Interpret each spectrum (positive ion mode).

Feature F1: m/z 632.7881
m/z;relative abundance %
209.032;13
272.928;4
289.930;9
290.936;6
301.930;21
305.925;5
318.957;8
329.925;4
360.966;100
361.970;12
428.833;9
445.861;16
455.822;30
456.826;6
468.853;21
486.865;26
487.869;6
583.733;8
Likely inorganic or metal-containing ion. RT 19 s.

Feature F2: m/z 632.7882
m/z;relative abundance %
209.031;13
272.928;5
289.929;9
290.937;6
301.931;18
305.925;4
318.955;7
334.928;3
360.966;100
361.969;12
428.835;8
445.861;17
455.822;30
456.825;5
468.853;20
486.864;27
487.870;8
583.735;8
Likely inorganic or metal-containing ion. RT 30 s.

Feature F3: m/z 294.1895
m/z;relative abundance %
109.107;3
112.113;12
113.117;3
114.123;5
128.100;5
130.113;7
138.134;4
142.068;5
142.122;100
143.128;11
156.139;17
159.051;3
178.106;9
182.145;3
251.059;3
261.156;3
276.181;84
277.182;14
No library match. Candidate ion formulas, none certain: C13H28NO6+ (score 0.83, explains 59%). Top candidate: [M+H]+ of C13H27NO6. Under C13H28NO6+: fragment formulas: 276.181 C13H26NO5+, 178.106 C7H16NO4+, 156.139 C9H18NO+, 142.122 C8H16NO+, 112.113 C7H14N+. Mass differences fit H2O to 276.181. RT 33 s.

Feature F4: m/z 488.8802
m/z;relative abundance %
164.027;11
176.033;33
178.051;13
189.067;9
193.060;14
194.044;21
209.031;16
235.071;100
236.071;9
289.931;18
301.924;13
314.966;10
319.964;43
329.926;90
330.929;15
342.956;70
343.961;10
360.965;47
Likely inorganic or metal-containing ion. RT 38 s.

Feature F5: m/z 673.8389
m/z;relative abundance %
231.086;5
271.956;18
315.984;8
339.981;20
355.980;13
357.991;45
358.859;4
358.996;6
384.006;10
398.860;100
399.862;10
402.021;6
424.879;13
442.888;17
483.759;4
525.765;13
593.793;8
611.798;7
Likely inorganic or metal-containing ion. RT 221 s.

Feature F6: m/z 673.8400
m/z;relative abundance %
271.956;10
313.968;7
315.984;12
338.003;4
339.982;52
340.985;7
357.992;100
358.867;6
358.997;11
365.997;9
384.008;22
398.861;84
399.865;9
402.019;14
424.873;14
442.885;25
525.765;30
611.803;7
Likely inorganic or metal-containing ion. RT 227 s.

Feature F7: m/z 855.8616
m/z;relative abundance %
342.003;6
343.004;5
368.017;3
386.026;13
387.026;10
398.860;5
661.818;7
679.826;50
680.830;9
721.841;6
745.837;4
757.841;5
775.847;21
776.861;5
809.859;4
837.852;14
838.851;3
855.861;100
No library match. No confident formula. Mass differences fit H2O to 837.852, C6H8O6 to 679.826. RT 241 s.

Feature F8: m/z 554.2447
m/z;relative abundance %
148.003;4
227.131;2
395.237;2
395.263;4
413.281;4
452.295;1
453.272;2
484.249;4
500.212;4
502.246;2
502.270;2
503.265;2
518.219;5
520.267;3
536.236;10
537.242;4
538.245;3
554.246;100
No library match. No confident formula. Mass differences fit H2O to 536.236, 3 H2O to 500.212. RT 261 s.

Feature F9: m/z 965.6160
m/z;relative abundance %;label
319.239;4;C24H31+
337.251;21;
338.255;7;
412.283;100;
413.287;30;
414.290;4;
430.293;65;
431.297;20;
432.301;4;
448.304;21;
449.308;7;
464.283;20;
465.284;5;
466.314;23;
467.321;6;
482.294;2;
Ion formula probably C54H93O10S2+. Another ion of the same compound would help confirm this. RT 279 s.

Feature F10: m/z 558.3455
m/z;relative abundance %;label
126.021;23;C2H8NO3S+
145.102;25;C11H13+
159.118;19;C12H15+
171.118;10;C13H15+
173.133;9;C13H17+
199.148;13;C15H19+
213.163;20;C16H21+
227.179;20;C17H23+
241.194;17;C18H25+
250.109;19;
253.193;19;C19H25+
255.210;10;C19H27+
281.225;8;C21H29+
379.298;46;
380.301;17;
504.311;100;C29H46NO4S+
505.315;36;
506.313;10;
[M+H]+ of C29H51NO7S; a weak lead is CC(CCCC(C)C1CCC2C3C(O)CC4CC(O)CCC4(C)C3CC(O)C12C)C(=O)NCCS(=O)(=O)O or something close to it. RT 297 s.
Possible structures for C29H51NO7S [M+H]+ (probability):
- 0.27 CC(CCCC(C)C1CCC2C3C(O)CC4CC(O)CCC4(C)C3CC(O)C12C)C(=O)NCCS(=O)(=O)O
- 0.06 CC(CCCC(C)C1C(O)CC2C3C(O)CC4CC(O)CCC4(C)C3CCC21C)C(=O)NCCS(=O)(=O)O (in silico)
- 0.05 CC(CCCC(C)C1CCC2C3C(O)CC4CC(O)CC(O)C4(C)C3CCC12C)C(=O)NCCS(=O)(=O)O
- 0.62 none of these

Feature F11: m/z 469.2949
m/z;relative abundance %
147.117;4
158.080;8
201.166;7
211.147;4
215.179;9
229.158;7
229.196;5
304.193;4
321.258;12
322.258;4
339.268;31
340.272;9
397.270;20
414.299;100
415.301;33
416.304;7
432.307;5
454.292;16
Ion formula probably C27H42NaO5+. Another ion of the same compound would help confirm this. Much of the strong signal is not assigned to this ion. RT 307 s.

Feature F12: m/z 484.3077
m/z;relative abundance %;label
126.023;100;C2H8NO3S+
135.120;22;
147.117;24;C11H15+
149.127;29;
159.115;18;C12H15+
161.132;19;C12H17+
163.113;19;C8H19OS+
177.127;18;C12H17O+
203.185;19;
208.068;27;
213.165;21;
215.177;35;C16H23+
222.079;21;C8H16NO4S+
241.196;23;
323.267;62;
341.281;56;C24H37O+
466.302;52;C26H44NO4S+
467.291;17;
[M+H]+ of C26H45NO5S; best candidate, uncertain: Taurolithocholic acid, CC(CCC(=O)NCCS(=O)(=O)O)C1CCC2C3CCC4CC(O)CCC4(C)C3CCC12C. RT 322 s.
Possible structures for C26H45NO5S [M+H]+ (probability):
- 0.56 Taurolithocholic acid, CC(CCC(=O)NCCS(=O)(=O)O)C1CCC2C3CCC4CC(O)CCC4(C)C3CCC12C
- 0.04 CC(CCC(=O)NCCS(=O)(=O)O)C1CCC2C3CCC4CC(O)CCC4(C)C3CC(C)C12
- 0.40 none of these

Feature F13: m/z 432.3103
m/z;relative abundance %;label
116.069;8;C5H10NO2+
124.076;11;C7H10NO+
142.085;12;C7H12NO2+
145.100;7;C11H13+
147.118;9;C11H15+
158.088;11;
160.097;36;C7H14NO3+
161.134;11;C12H17+
173.133;6;C13H17+
177.128;9;C12H17O+
178.106;100;C7H16NO4+
196.117;68;
215.181;9;C16H23+
229.157;7;C16H21O+
321.262;14;
339.260;14;
414.305;7;
416.331;32;
[M+H-H2O]+ of C26H43NO5; a weak lead is Glycoursodeoxycholic acid, CC(CCC(=O)NCC(=O)O)C1CCC2C3C(O)CC4CC(O)CCC4(C)C3CCC12C or something close to it. Class: Steroids and steroid derivatives. This scan alone may not settle the call. RT 330 s.

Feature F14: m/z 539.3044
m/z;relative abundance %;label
124.123;3;
147.979;3;
148.004;4;
167.052;3;
201.166;6;C12H25S+
217.196;5;
283.238;3;
441.329;26;C27H46NaO3+
442.299;3;
442.337;14;
459.342;100;C27H48NaO4+
460.348;24;
461.346;7;
478.365;4;
480.286;3;
481.166;3;
506.323;8;
520.240;3;
Ion C27H48NaO7S+, likely [M+Na]+ of C27H48O7S; structure open. RT 330 s.

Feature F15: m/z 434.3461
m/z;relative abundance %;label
107.083;12;C8H11+
124.076;18;C7H10NO+
142.091;11;
145.103;12;
147.119;12;
149.124;12;
160.100;22;
178.107;100;C7H16NO4+
196.118;31;C7H18NO5+
201.163;16;C15H21+
215.183;17;
229.154;11;
321.253;23;
322.256;12;C16H36NO5+
339.271;19;
415.312;13;
416.339;24;C23H46NO5+
434.346;53;C23H48NO6+ (precursor)
Ion formula probably C23H48NO6+. RT 331 s.
Possible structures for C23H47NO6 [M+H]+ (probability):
- 0.38 CCCCCCCCCCCCCCCC(=O)N(C)CC(O)C(O)C(O)C(O)CO
- 0.62 none of these

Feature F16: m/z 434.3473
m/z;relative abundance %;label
135.116;13;C10H15+
142.089;11;
145.101;9;C11H13+
147.115;12;C11H15+
149.130;9;
160.095;23;C7H14NO3+
175.148;9;C13H19+
177.131;11;
178.107;100;C7H16NO4+
179.108;13;
196.118;47;C7H18NO5+
197.127;11;
201.161;12;
239.235;9;C16H31O+
321.249;9;
416.336;31;C23H46NO5+
417.329;14;
434.347;64;C23H48NO6+ (precursor)
[M+H]+ of C23H47NO6; a weak lead is CCCCCCCCCCCCCCCC(=O)N(C)CC(O)C(O)C(O)C(O)CO or something close to it. RT 341 s.
Possible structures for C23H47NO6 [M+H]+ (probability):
- 0.40 CCCCCCCCCCCCCCCC(=O)N(C)CC(O)C(O)C(O)C(O)CO
- 0.60 none of these

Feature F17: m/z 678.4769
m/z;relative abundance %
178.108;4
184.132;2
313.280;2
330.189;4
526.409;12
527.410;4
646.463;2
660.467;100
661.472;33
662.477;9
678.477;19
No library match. No confident formula. Mass differences fit H2O to 660.467. RT 357 s.

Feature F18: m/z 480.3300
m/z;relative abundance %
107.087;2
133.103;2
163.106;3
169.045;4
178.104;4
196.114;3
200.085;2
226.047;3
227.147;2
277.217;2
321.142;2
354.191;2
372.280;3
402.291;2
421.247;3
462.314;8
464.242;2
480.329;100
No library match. No confident formula. By mass alone: 107.087 C8H11+. RT 358 s.

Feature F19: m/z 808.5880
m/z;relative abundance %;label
146.980;100;
184.071;100;C5H15NO4P+
265.258;5;
370.039;10;
393.264;9;C23H37O5+
426.903;6;
456.325;8;C25H47NO4P+
603.534;23;C39H71O4+
604.488;8;
625.520;32;
626.518;16;
627.514;6;
749.445;9;
749.511;22;C43H74O8P+
750.505;14;C42H73NO8P+
751.500;6;
806.563;8;
808.587;23;C46H83NO8P+ (precursor)
Ion formula probably C46H83NO8P+. This scan alone may not settle the call. RT 368 s.

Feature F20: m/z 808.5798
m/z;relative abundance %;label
146.982;75;C4H4O4P+
184.073;100;
185.071;8;
267.258;4;
321.147;4;
603.539;19;
604.517;7;
605.548;6;C39H73O4+
623.490;4;
625.519;46;
626.382;5;C33H57NO8P+
626.516;22;
627.524;9;
749.505;27;C43H74O8P+
750.474;11;
750.507;10;
751.542;6;
804.592;5;
Probably PC 38:5, C46H82NO8P, as [M+H]+. This scan alone may not settle the call. RT 371 s.

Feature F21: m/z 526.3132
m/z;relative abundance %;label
95.084;5;C7H11+
98.980;9;
111.116;8;C8H15+
155.011;12;
173.024;18;
184.072;38;C5H15NO4P+
185.078;6;
189.103;5;
243.214;6;
267.255;5;
339.280;9;
340.299;5;
341.210;6;C15H34O6P+
341.305;100;C21H41O3+
342.307;22;
343.299;6;
354.293;14;
442.885;6;
Probably LPS 18:0, C24H48NO9P, as [M+H]+. RT 390 s.

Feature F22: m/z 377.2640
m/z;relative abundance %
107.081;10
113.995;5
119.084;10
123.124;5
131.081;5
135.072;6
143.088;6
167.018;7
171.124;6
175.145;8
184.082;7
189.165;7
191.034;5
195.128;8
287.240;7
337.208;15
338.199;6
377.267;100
The ion is C21H38NaO4+. Another ion of the same compound would help confirm this. RT 415 s.

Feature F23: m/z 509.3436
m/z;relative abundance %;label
123.117;2;C9H15+
175.101;2;
195.062;4;C8H12NaO4+
196.060;4;
197.077;43;C8H14NaO4+
198.084;5;
199.090;2;
227.123;3;C10H20NaO4+
231.120;2;
253.102;10;
254.104;2;
257.244;3;
271.103;3;
283.238;2;
313.273;20;C19H37O3+
314.274;8;
507.333;8;
509.343;100;C27H50NaO7+ (precursor)
Ion formula probably C27H50NaO7+. RT 452 s.

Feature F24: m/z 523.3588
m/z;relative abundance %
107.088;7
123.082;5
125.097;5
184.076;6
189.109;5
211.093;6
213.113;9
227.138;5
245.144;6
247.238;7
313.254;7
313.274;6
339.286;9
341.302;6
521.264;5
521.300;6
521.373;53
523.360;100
The ion is C28H52NaO7+. This scan alone may not settle the call. RT 471 s.

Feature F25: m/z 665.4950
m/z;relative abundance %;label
239.234;1;
313.271;6;C19H37O3+
314.278;1;
351.214;2;
353.228;37;
354.232;9;
355.236;2;
409.255;12;C21H38NaO6+
410.257;3;
662.475;2;
663.298;1;
663.341;1;
663.478;17;
665.494;100;C37H70NaO8+ (precursor)
Ion formula probably C37H70NaO8+. RT 476 s.

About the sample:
Source given for the study: animalia
Mass spectrometer: maXis
Preparation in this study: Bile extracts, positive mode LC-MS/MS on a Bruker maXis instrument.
Material: bile
Method: positive mode LC-MS/MS, maXis
Title: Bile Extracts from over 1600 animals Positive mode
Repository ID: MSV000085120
